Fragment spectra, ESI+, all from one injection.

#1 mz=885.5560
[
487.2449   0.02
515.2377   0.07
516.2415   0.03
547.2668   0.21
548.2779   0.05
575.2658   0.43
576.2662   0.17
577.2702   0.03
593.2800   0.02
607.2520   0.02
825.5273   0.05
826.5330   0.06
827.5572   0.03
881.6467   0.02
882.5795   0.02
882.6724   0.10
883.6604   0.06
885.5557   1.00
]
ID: Ion formula probably C55H73N4O6+. A better scan would help confirm this. RT = 7.7 min.
Fragment ions: 547.2668 C31H37N3O6+•; 575.2658 C35H35N4O4+; 885.5557 precursor
Structure candidates for C55H72N4O6 [M+H]+, most likely first: C=CC1=C(C)C2=NC1=CC1=NC(=C(CC)C1=CO)C=c1[nH]c3c(c1C)C(=O)C(C(=O)OC)C=3C1=NC(=C2)C(C)C1CCC(=O)OCC=C(C)CCCC(C)CCCC(C)CCCC(C)C (0.27); C=CC1=C(C)C2=NC1=CC1=NC(=CC3=NC4=C(C5=NC(=C2)C(C)C5CCC(=O)OCC=C(C)CCCC(C)CCCC(C)CCCC(C)C)C(O)(C(=O)OC)C(=O)C4=C3C)C(CC)=C1C (0.05); other (0.68)

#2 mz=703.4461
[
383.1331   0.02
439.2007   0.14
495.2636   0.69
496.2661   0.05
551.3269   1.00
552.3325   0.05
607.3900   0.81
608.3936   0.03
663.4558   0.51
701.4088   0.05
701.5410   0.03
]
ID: Ion formula probably C42H65NaO5P+. RT = 8.5 min.
Fragment ions: 439.2007 C24H33NaO4P+; 495.2636 C28H41NaO4P+

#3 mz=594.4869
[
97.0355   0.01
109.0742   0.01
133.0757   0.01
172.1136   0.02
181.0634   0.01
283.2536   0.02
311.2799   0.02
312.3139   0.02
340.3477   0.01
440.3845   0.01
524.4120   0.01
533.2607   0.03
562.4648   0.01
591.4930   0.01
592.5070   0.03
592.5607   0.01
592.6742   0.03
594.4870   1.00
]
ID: Low-mass fragments fit 133.0757 C8H9N2+. No formula scored well. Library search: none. RT = 8.6 min

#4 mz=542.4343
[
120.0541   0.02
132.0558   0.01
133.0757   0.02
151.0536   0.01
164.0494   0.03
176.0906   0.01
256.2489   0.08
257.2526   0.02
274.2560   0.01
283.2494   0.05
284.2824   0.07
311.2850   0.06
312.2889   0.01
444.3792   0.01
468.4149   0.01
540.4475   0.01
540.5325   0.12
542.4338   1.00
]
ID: Low-mass fragments fit 133.0757 C8H9N2+, 132.0558 C7H6N3+. No formula scored well. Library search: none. RT = 8.6 min

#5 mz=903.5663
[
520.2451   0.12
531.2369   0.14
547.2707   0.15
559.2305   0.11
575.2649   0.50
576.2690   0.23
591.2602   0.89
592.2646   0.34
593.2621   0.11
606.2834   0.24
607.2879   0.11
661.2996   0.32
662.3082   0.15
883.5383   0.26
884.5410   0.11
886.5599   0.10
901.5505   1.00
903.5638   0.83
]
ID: Ion formula probably C55H75N4O7+. The call may need more than this one scan. RT = 9.2 min.
Fragment ions: 520.2451 C29H34N3O6+; 531.2369 C32H35O7+; 559.2305 C31H33N3O7+•; 575.2649 C35H35N4O4+; 591.2602 C35H35N4O5+; 662.3082 C39H42N4O6+•; 886.5599 C55H74N4O6+•; 903.5638 precursor

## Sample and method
Sample origin: Trachymyrmex septentrionalis and its fungal garden
Instrument: impact HD
Material: fungus garden
Latitude and longitude as deposited: 39.87 N, 74.53 W
Extract: dichloromethane:methanol 2:1
Project: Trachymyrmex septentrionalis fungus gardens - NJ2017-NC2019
